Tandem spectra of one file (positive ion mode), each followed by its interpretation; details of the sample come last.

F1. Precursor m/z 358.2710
245.1867; 4 C12H25N2O3+
227.1759; 17 C12H23N2O2+
199.1809; 60 C11H23N2O+
86.0967; 100 C5H12N+
70.0656; 2
Call: Ion C18H36N3O4+, likely [M+H]+ of C18H35N3O4; structure open. Estimated probability 0.99. It comes off at 4.7 min.
Candidates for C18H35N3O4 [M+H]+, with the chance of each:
Leu-leu-leu, CC(C)CC(N)C(=O)NC(CC(C)C)C(=O)NC(CC(C)C)C(=O)O (0.15)
Ile-Ile-Ile, CCC(C)C(N)C(=O)NC(C(=O)NC(C(=O)O)C(C)CC)C(C)CC (0.04)
none of these (0.81)

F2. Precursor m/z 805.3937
527.2847; 9
428.2144; 18
331.1624; 10
251.1221; 10
231.1168; 6
229.1550; 7 C11H21N2O3+
226.1191; 23 C10H16N3O3+
203.1220; 6 C9H19N2OS+
195.1136; 9
171.0767; 10 C7H11N2O3+
169.1339; 8 C9H17N2O+
155.1185; 8 C8H15N2O+
126.0550; 8 C6H8NO2+
120.0809; 24 C8H10N+
115.0872; 7 C5H11N2O+
101.0709; 14 C4H9N2O+
98.0601; 11 C5H8NO+
86.0966; 19 C5H12N+
86.0605; 9 C4H8NO+
84.0447; 11 C4H6NO+
72.0813; 15 C4H10N+
70.0656; 100 C4H8N+
Call: Ion C37H57N8O10S+, likely [M+H]+ of C37H56N8O10S; structure open. A better scan would help confirm this. Estimated probability 0.89. It comes off at 4.8 min.

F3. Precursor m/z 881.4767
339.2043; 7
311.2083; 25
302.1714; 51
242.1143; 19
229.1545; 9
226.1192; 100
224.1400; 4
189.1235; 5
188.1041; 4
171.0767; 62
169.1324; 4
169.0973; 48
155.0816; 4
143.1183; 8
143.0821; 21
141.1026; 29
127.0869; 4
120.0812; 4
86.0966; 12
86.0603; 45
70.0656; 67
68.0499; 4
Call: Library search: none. No confident formula. Small ions: 171.0767 C7H11N2O3+, 169.0973 C8H13N2O2+, 143.1183 C7H15N2O+, 143.0821 C6H11N2O2+, 141.1026 C7H13N2O+, 86.0966 C5H12N+, 86.0603 C4H8NO+, 70.0656 C4H8N+. Commonly read as 70.0656 (proline immonium), though other structures fit. It comes off at 4.7 min.

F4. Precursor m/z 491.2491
491.2517; 3 precursor
344.1824; 10 C15H26N3O6+
263.1404; 3
251.1222; 6
245.1307; 7
229.1552; 8 C11H21N2O3+
229.1192; 9 C10H17N2O4+
227.1030; 12 C10H15N2O4+
217.1345; 11 C13H17N2O+
213.1239; 69 C10H17N2O3+
206.0999; 2
200.1396; 3
199.1082; 9 C9H15N2O3+
183.1132; 4
136.0763; 2
120.0810; 18 C8H10N+
116.0708; 18 C5H10NO2+
104.0531; 4
86.0968; 11 C5H12N+
84.0446; 3
72.0812; 4 C4H10N+
70.0656; 100 C4H8N+
Call: Tentative composition C24H35N4O7+. A better scan would help confirm this. Estimated probability 0.73. It comes off at 4.6 min.
Candidates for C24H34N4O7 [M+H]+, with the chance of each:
CC(C)C(NC(=O)C(CCC(=O)O)NC(=O)C1CCCN1C(=O)C(N)Cc1ccccc1)C(=O)O (in silico) (0.14)
none of these (0.86)

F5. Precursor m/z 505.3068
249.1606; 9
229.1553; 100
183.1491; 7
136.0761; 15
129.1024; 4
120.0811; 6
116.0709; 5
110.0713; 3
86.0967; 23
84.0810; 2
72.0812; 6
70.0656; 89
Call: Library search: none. Tentative formulas, best first: C31H41N2O4+ 0.47. Small ions: 136.0761 C8H10NO+, 120.0811 C8H10N+, 116.0709 C5H10NO2+, 86.0967 C5H12N+, 72.0812 C4H10N+, 70.0656 C4H8N+. Commonly read as 136.0761 (tyrosine immonium), 86.0967 (leucine or isoleucine immonium), 70.0656 (proline immonium), though other structures fit. It comes off at 4.8 min.

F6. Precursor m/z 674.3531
430.2319; 2
245.1299; 7 C14H17N2O2+
226.1190; 11 C10H16N3O3+
217.1343; 23 C13H17N2O+
198.1247; 2
189.0883; 2
187.1083; 3
171.0770; 2
126.0555; 4 C6H8NO2+
120.0810; 29 C8H10N+
118.0867; 2
116.0712; 3
115.0868; 6 C5H11N2O+
110.0718; 3
101.0715; 4
98.0606; 5 C5H8NO+
86.0965; 7 C5H12N+
86.0606; 3
84.0449; 3
72.0815; 4
70.0656; 100 C4H8N+
Call: Tentatively CC(C)C(NC(=O)C(CO)NC(=O)C(CCC(N)=O)NC(=O)C1CCCN1C(=O)C1CCCN1C(=O)C(N)Cc1ccccc1)C(=O)O or a related isomer (C32H47N7O9, [M+H]+). Estimated probability 0.69. It comes off at 4.7 min.
Candidates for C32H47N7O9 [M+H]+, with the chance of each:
CC(C)C(NC(=O)C(CO)NC(=O)C(CCC(N)=O)NC(=O)C1CCCN1C(=O)C1CCCN1C(=O)C(N)Cc1ccccc1)C(=O)O (0.69)
none of these (0.31)

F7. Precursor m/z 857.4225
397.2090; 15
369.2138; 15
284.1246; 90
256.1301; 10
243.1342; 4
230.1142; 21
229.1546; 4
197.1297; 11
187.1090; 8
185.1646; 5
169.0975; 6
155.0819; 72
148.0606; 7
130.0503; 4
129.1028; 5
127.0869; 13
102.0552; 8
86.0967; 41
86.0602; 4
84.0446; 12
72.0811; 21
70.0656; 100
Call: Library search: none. No confident formula. Small ions: 169.0975 C8H13N2O2+, 155.0819 C7H11N2O2+, 129.1028 C6H13N2O+, 127.0869 C6H11N2O+, 102.0552 C4H8NO2+, 86.0967 C5H12N+, 84.0446 C4H6NO+, 72.0811 C4H10N+, 70.0656 C4H8N+. Commonly read as 86.0967 (leucine or isoleucine immonium), 70.0656 (proline immonium), though other structures fit. It comes off at 4.8 min.

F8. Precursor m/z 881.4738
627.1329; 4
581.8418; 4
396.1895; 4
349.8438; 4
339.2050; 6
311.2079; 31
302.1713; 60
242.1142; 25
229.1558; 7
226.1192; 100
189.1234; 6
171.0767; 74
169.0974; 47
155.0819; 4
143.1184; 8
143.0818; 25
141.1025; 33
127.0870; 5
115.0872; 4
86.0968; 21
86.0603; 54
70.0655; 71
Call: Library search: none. No confident formula. Small ions: 171.0767 C7H11N2O3+, 169.0974 C8H13N2O2+, 143.1184 C7H15N2O+, 143.0818 C6H11N2O2+, 141.1025 C7H13N2O+, 86.0968 C5H12N+, 86.0603 C4H8NO+, 70.0655 C4H8N+. Commonly read as 86.0968 (leucine or isoleucine immonium), 70.0655 (proline immonium), though other structures fit. It comes off at 4.7 min.

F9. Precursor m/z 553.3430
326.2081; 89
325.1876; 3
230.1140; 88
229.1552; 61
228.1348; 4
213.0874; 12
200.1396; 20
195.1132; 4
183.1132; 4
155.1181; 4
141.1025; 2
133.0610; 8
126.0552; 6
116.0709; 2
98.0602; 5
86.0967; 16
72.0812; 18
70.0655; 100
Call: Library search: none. Tentative formulas, best first: C28H49N4O5S+ 0.20. Small ions: 126.0552 C6H8NO2+, 98.0602 C5H8NO+, 86.0967 C5H12N+, 72.0812 C4H10N+, 70.0655 C4H8N+. Commonly read as 86.0967 (leucine or isoleucine immonium), 70.0655 (proline immonium), though other structures fit. It comes off at 4.6 min.

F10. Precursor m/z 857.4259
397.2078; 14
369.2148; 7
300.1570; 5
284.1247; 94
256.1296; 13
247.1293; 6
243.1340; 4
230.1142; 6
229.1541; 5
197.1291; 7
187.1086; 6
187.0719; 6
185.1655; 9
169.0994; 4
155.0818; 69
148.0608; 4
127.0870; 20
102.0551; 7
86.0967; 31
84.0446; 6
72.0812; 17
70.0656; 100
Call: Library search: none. No confident formula. Small ions: 155.0818 C7H11N2O2+, 127.0870 C6H11N2O+, 102.0551 C4H8NO2+, 86.0967 C5H12N+, 84.0446 C4H6NO+, 72.0812 C4H10N+, 70.0656 C4H8N+. Commonly read as 86.0967 (leucine or isoleucine immonium), 70.0656 (proline immonium), though other structures fit. It comes off at 4.7 min.

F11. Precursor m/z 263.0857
263.0851; 5 precursor
176.0532; 6 C10H10NS+ (C3H5NO2 lost)
174.0375; 24 C10H8NS+ (C3H7NO2 lost)
158.0841; 5
146.0273; 5 C5H8NO2S+
144.0810; 3
132.0810; 82 C9H10N+
132.0116; 100 C4H6NO2S+
130.0656; 2
120.0811; 5 C8H10N+
118.0653; 9 C8H8N+
116.0709; 7 C5H10NO2+
100.0216; 5 C4H6NS+
86.0061; 18 C3H4NS+
70.0656; 4 C4H8N+
Call: Tentatively 2-(1H-indol-3-ylmethyl)-1,3-thiazolidine-4-carboxylic acid, O=C(O)C1CSC(Cc2c[nH]c3ccccc23)N1 (C13H14N2O2S, [M+H]+). Estimated probability 0.54. It comes off at 4.7 min.
Candidates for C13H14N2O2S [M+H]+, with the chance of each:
2-(1H-indol-3-ylmethyl)-1,3-thiazolidine-4-carboxylic acid, O=C(O)C1CSC(Cc2c[nH]c3ccccc23)N1 (0.54)
none of these (0.46)

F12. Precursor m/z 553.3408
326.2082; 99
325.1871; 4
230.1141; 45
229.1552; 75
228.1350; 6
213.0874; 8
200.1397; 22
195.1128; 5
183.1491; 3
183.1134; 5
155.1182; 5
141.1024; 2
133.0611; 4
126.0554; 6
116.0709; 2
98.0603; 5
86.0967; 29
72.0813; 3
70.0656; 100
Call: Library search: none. No confident formula. Small ions: 126.0554 C6H8NO2+, 98.0603 C5H8NO+, 86.0967 C5H12N+, 70.0656 C4H8N+. Commonly read as 86.0967 (leucine or isoleucine immonium), 70.0656 (proline immonium), though other structures fit. It comes off at 4.7 min.

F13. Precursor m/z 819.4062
341.1829; 100
332.1663; 4
324.1555; 4
287.1419; 3
251.1222; 4
244.1297; 61 C10H18N3O4+
227.1032; 4
217.1342; 5 C13H17N2O+
201.1236; 30 C9H17N2O3+
195.1134; 4
181.0974; 4
173.1290; 32 C8H17N2O2+
147.0766; 19 C5H11N2O3+
130.0501; 7 C5H8NO3+
126.0551; 9 C6H8NO2+
120.0808; 7 C8H10N+
104.0531; 13 C4H10NS+
98.0603; 7 C5H8NO+
86.0965; 4
74.0605; 3
72.0813; 5 C4H10N+
70.0656; 47 C4H8N+
Call: Tentative composition C38H59N8O10S+. Estimated probability 0.75. It comes off at 4.6 min.

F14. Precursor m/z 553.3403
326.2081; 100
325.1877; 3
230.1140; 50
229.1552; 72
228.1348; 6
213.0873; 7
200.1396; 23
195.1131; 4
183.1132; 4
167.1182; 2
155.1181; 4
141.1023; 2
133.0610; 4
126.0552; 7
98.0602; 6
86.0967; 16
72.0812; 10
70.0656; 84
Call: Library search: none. Tentative formulas, best first: C31H45N4O5+ 0.16. Small ions: 126.0552 C6H8NO2+, 98.0602 C5H8NO+, 86.0967 C5H12N+, 72.0812 C4H10N+, 70.0656 C4H8N+. Commonly read as 86.0967 (leucine or isoleucine immonium), 70.0656 (proline immonium), though other structures fit. It comes off at 4.6 min.

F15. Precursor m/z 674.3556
430.2324; 3
245.1295; 6 C14H17N2O2+
226.1192; 5 C10H16N3O3+
217.1344; 12 C13H17N2O+
211.1445; 4 C11H19N2O2+
198.1238; 2
183.1493; 8 C10H19N2O+
173.0923; 6 C7H13N2O3+
171.0768; 4 C7H11N2O3+
155.0817; 2
129.1025; 2
120.0810; 21 C8H10N+
116.0709; 3
115.0870; 5 C5H11N2O+
110.0713; 3
98.0603; 3
86.0967; 13 C5H12N+
86.0603; 3
84.0813; 4
84.0447; 5 C4H6NO+
72.0812; 6 C4H10N+
70.0656; 100 C4H8N+
Call: Tentatively CC(C)C(NC(=O)C(CO)NC(=O)C(CCC(N)=O)NC(=O)C1CCCN1C(=O)C1CCCN1C(=O)C(N)Cc1ccccc1)C(=O)O or a related isomer (C32H47N7O9, [M+H]+). Class: Polypeptides. Estimated probability 0.68. It comes off at 4.8 min.
Candidates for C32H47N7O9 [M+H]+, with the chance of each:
CC(C)C(NC(=O)C(CO)NC(=O)C(CCC(N)=O)NC(=O)C1CCCN1C(=O)C1CCCN1C(=O)C(N)Cc1ccccc1)C(=O)O (0.68)
none of these (0.32)

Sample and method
Sample origin: Bacteroides thetaiotaomicron
Mass spectrometer: Q Exactive
Preparation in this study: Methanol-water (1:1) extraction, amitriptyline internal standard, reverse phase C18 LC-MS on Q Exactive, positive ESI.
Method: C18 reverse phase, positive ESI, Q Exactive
Treatment: phloretin
Setting: anaerobic
Time: 24 h
Extract: methanol-water (1:1)
Medium: diluted BHI
Dose: 100 uL
Material: culture supernatant
Strain: VPI-5482
Dataset: Bacteroides thetaiotaomicron
